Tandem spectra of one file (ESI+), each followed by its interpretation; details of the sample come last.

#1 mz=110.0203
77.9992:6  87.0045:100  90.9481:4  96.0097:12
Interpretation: Probably not a sample metabolite as such: magnesium adduct ion, MgC2H4N3O+. (p = 0.92). tR 4.7 min.

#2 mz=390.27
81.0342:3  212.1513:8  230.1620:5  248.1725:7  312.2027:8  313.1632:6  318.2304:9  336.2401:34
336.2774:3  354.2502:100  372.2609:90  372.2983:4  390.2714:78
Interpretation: Ion formula probably C24H37O4+. What was isolated is the M+1 isotope of that ion. tR 4.7 min.

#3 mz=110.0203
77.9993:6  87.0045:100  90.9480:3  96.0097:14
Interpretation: Probably not a sample metabolite as such: magnesium adduct ion, MgC2H4N3O+. (p = 0.92). tR 4.6 min.

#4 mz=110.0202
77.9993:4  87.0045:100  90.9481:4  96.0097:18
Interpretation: Probably not a sample metabolite as such: magnesium adduct ion, MgC2H4N3O+. (p = 0.92). tR 4.5 min.

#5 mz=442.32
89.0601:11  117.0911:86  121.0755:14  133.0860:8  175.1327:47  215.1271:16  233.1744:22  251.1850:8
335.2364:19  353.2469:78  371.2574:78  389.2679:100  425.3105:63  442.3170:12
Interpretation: Low-mass fragments fit 133.0860 C6H13O3+, 121.0755 C7H9N2+, 117.0911 C6H13O2+, 89.0601 C4H9O2+. No confident formula. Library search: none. tR 4.6 min.

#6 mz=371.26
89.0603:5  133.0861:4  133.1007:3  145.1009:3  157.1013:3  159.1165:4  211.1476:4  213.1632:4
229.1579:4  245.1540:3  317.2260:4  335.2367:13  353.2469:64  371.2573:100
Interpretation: Low-mass fragments fit 159.1165 C12H15+, 133.0861 C6H13O3+, 89.0603 C4H9O2+. No confident formula. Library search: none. tR 4.8 min.

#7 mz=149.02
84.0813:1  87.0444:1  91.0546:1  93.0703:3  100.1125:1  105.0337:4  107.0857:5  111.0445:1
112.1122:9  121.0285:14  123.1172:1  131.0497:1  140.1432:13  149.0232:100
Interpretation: No confident formula. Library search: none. tR 4.6 min.

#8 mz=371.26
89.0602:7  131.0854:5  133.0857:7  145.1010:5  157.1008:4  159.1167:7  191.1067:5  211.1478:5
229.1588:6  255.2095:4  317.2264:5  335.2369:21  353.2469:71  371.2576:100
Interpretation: Low-mass fragments fit 159.1167 C12H15+, 157.1008 C12H13+, 145.1010 C11H13+, 133.0857 C6H13O3+, 131.0854 C10H11+, 89.0602 C4H9O2+. No confident formula. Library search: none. tR 4.6 min.

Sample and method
Organism: Homo sapiens
Mass spectrometer: Q Exactive
Material: feces
Method: Q Exactive
Title: AMG SeedGrant
